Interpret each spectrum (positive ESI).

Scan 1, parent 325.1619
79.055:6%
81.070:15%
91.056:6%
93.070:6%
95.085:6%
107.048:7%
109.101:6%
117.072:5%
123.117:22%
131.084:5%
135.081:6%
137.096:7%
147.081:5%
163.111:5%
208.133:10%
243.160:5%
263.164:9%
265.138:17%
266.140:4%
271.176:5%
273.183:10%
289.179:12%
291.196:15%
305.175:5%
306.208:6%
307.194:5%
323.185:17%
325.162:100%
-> Tentative composition C15H26NaO6+. It comes off at 3.4 min.

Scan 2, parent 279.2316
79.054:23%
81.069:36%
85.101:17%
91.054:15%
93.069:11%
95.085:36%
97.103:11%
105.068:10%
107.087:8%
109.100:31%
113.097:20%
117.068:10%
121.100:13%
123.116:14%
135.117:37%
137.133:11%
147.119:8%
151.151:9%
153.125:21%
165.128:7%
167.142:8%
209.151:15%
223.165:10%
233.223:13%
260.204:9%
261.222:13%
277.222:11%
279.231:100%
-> Ion formula C18H31O2+; adduct and structure open. It comes off at 3.4 min.

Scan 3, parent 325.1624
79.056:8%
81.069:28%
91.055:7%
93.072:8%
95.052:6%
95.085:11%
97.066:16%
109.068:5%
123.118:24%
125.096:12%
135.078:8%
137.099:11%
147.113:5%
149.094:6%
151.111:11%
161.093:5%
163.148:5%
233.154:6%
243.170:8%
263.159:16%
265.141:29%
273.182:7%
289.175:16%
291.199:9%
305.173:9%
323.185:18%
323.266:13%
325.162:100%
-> Tentative composition C15H26NaO6+. It comes off at 3.4 min.

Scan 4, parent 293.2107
79.053:9% C6H7+
81.070:9% C6H9+
85.064:9% C5H9O+
93.070:11% C7H9+
97.100:17%
105.068:12%
107.085:24% C8H11+ loss of C10H18O3
109.101:9% C8H13+ loss of C10H16O3
119.087:16%
121.064:10% C8H9O+ loss of C10H20O2
133.100:13%
137.096:9% C9H13O+ loss of C9H16O2
145.099:8%
149.097:18% C10H13O+ loss of C8H16O2
151.110:28%
159.118:9%
163.109:8%
177.125:12%
183.115:9%
191.142:11% C13H19O+ loss of C5H10O2
221.154:15% C14H21O2+ loss of C4H8O
223.127:10%
229.196:11%
275.201:100% C18H27O2+ loss of H2O
276.203:16%
277.215:13%
291.191:9%
293.212:56% precursor
-> Ion formula C18H29O3+; adduct and structure open. This scan alone may not settle the call. It comes off at 3.4 min.

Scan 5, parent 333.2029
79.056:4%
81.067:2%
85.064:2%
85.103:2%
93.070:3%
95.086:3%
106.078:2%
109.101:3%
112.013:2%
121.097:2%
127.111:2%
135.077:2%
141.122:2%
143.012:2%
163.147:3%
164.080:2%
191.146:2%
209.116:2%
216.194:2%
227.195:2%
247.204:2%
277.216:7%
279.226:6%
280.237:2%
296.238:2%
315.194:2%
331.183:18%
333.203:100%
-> Tentative composition C18H30NaO4+. This ion alone may not settle the call. It comes off at 3.4 min.

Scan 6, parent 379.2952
81.069:7% C6H9+
109.101:5% C8H13+
115.054:3%
119.086:5% C9H11+
121.063:3%
126.021:3%
129.070:3%
135.085:3%
147.077:5% C5H11N2O3+
161.095:5% C11H13O+
163.078:6%
173.096:3%
175.070:4%
175.110:5%
176.121:3%
187.111:3%
189.123:3%
245.190:8% C17H25O+ loss of C5H14N2O2
273.188:11%
290.212:7%
343.267:3%
344.261:16%
361.284:100% C22H37N2O2+ loss of H2O
362.240:3%
362.285:27%
363.300:4%
377.204:7%
379.295:61% precursor
-> Likely formula C22H38N2O3 ([M+H]+, ion C22H39N2O3+). It comes off at 3.5 min.

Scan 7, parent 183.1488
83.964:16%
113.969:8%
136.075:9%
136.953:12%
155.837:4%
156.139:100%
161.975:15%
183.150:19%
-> Ion formula C10H19N2O+; adduct and structure open. This scan alone may not settle the call. It comes off at 3.5 min.

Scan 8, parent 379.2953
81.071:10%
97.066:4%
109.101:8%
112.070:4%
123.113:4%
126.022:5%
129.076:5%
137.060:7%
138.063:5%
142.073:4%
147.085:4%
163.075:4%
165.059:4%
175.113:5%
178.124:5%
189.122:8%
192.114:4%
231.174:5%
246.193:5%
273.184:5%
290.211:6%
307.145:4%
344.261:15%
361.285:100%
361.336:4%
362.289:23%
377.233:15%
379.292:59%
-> Formula candidates: C22H39N2O3+, score 0.84; C20H44O4P+, score 0.14. If right, neutral C22H38N2O3, [M+H]+. Assuming C22H39N2O3+: fragment formulas: 361.285 C22H37N2O2+, 290.211 C18H28NO2+, 231.174 C16H23O+, 163.075 C10H11O2+, 137.060 C8H9O2+, 109.101 C8H13+. Losses from the precursor: H2O to 361.285. It comes off at 3.5 min.

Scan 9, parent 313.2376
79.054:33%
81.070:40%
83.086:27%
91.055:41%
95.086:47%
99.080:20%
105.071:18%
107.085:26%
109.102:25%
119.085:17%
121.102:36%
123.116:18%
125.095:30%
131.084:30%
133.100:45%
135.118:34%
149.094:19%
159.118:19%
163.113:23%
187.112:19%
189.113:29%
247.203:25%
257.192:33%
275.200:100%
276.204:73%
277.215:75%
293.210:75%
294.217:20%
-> Likely formula C18H32O4 ([M+H]+, ion C18H33O4+). It comes off at 3.5 min.

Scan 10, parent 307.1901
79.055:8% C6H7+
81.070:16% C6H9+
83.050:32% C5H7O+
95.084:10%
97.101:9% C7H13+
105.071:9%
107.084:8%
109.028:18% C6H5O2+ loss of C12H22O2
109.064:12% C7H9O+ loss of C11H18O3
111.044:62% C6H7O2+ loss of C12H20O2
119.084:11%
133.102:10%
135.080:17% C9H11O+ loss of C9H16O3
147.080:13% C10H11O+ loss of C8H16O3
163.076:8% C10H11O2+ loss of C8H16O2
189.093:11%
205.161:16%
207.100:13%
225.110:11%
233.155:24%
243.173:16% C17H23O+ loss of CH2O2 + H2O
261.184:62% C17H25O2+ loss of CH2O2
262.189:22%
271.170:23% C18H23O2+ loss of 2 H2O
289.181:100%
290.181:14%
291.190:12%
307.187:14% precursor
-> Ion formula C18H27O4+; adduct and structure open. It comes off at 3.5 min.

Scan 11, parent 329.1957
79.054:21% C6H7+
81.035:3%
81.069:3%
83.085:7% C6H11+
93.070:29% C7H9+
95.085:7% C7H11+
105.069:4%
107.085:42% C8H11+
108.088:6%
109.099:3%
112.076:3%
119.087:5%
121.102:10%
125.095:4% C8H13O+
133.101:4%
137.097:2%
145.100:3%
147.118:3%
149.132:100% C11H17+ loss of C6H12O6
150.135:13%
151.110:4%
167.143:3%
189.113:13%
193.119:2%
195.132:2%
277.216:6%
310.228:3%
327.275:3%
-> Likely formula C17H28O6 ([M+H]+, ion C17H29O6+). This scan alone may not settle the call. It comes off at 3.5 min.

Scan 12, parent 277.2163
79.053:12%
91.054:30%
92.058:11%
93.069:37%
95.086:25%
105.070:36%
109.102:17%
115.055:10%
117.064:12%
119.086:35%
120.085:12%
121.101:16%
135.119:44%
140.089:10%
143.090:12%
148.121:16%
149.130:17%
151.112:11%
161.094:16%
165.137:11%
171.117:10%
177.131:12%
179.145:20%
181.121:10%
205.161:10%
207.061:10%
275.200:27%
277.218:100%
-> Fragments with one fitting formula: 121.101 C9H13+, 93.069 C7H9+, 91.054 C7H7+, 79.053 C6H7+. It comes off at 3.5 min.

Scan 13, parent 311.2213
81.070:20% C6H9+
83.085:10% C6H11+
91.055:13%
93.070:11% C7H9+
95.086:19% C7H11+
105.070:10% C8H9+
107.085:15% C8H11+
109.064:18% C7H9O+
117.070:12% C9H9+ loss of C9H22O4
119.085:28% C9H11+ loss of C9H20O4
121.101:14% C9H13+ loss of C9H18O4
123.080:9% C8H11O+ loss of C10H20O3
133.101:21% C10H13+ loss of C8H18O4
145.102:13%
147.117:9% C11H15+ loss of C7H16O4
155.103:9%
159.117:13% C12H15+ loss of C6H16O4
171.115:9%
173.132:9%
193.121:10% C12H17O2+ loss of C6H14O2
223.129:9%
257.192:16%
275.200:100% C18H27O2+ loss of 2 H2O
276.203:17%
277.214:11%
291.198:17%
293.210:38% C18H29O3+ loss of H2O
309.212:9%
-> Ion formula C18H31O4+; adduct and structure open. This scan alone may not settle the call. It comes off at 3.5 min.

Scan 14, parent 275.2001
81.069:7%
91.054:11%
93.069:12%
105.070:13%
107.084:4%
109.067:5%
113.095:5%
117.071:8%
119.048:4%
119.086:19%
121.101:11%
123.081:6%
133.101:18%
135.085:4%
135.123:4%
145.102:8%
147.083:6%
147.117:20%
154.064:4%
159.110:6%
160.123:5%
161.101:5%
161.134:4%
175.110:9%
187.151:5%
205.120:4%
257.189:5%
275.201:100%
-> Ion formula C18H27O2+; adduct and structure open. May be an in-source fragment. It comes off at 3.5 min.

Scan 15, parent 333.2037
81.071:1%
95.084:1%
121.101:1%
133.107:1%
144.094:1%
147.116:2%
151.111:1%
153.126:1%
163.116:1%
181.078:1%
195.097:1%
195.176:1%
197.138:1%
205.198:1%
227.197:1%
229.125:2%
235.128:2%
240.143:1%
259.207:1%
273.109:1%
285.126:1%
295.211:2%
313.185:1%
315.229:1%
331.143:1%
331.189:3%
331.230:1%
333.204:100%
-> Tentative composition C18H30NaO4+. It comes off at 3.6 min.

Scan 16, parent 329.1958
79.054:14% C6H7+
83.085:8% C6H11+
85.066:16%
91.054:11% C7H7+
93.070:20% C7H9+
95.085:14% C7H11+
105.069:8% C8H9+
107.086:44% C8H11+
109.100:9% C8H13+
111.081:12% C7H11O+
119.086:11% C9H11+
121.101:8% C9H13+
125.095:5% C8H13O+
133.103:10%
135.115:8%
139.113:6%
147.117:7% C11H15+ loss of C6H14O6
149.084:6%
149.133:100% C11H17+ loss of C6H12O6
150.134:5%
151.108:5%
163.110:7%
163.151:7%
211.145:8%
235.163:5%
243.063:6%
275.211:8%
291.192:5%
-> Tentative composition C17H29O6+. It comes off at 3.6 min.

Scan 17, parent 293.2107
79.054:38% C6H7+
81.070:48% C6H9+
91.054:34% C7H7+
93.069:22% C7H9+
95.085:44% C7H11+ loss of C11H18O3
105.044:16%
105.069:37% C8H9+ loss of C10H20O3
107.086:31% C8H11+ loss of C10H18O3
109.063:16%
109.099:18%
111.077:16%
119.086:31% C9H11+ loss of C9H18O3
123.080:25% C8H11O+ loss of C10H18O2
133.101:40% C10H13+ loss of C8H16O3
137.095:30%
139.115:16%
145.101:22% C11H13+ loss of C7H16O3
151.112:41% C10H15O+ loss of C8H14O2
161.132:24% C12H17+ loss of C6H12O3
177.130:19%
193.124:16%
201.131:17%
257.188:16% C18H25O+ loss of 2 H2O
275.202:100%
276.196:18%
277.216:29%
291.217:18%
293.213:46% precursor
-> Ion formula C18H29O3+; adduct and structure open. It comes off at 3.6 min.

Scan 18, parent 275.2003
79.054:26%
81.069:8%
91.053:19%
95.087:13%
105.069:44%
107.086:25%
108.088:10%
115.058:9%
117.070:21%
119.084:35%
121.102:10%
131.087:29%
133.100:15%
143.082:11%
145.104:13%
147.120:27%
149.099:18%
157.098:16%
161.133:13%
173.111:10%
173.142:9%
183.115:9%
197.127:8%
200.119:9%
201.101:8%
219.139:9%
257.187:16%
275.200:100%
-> Ion formula C18H27O2+; adduct and structure open. This scan alone may not settle the call. It comes off at 3.6 min.

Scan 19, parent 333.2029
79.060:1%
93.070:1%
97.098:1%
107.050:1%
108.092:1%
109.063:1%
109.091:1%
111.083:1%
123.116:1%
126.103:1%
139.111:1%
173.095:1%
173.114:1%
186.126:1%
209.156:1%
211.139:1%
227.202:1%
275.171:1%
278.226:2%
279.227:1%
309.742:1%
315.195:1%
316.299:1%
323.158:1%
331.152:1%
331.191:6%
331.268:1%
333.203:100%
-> Ion formula C18H30NaO4+; adduct and structure open. This ion alone may not settle the call. It comes off at 3.6 min.

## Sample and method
Sample origin: Homo sapiens
Acquired on: maXis
Preparation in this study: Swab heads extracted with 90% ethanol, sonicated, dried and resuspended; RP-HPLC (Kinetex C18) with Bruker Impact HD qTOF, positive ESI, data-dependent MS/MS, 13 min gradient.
Material: feces (swab extract)
Extract: 90% ethanol
Method: RP C18 LC-MS/MS positive, maXis qTOF
Project: AMG 500 antibiotics 09222016
MassIVE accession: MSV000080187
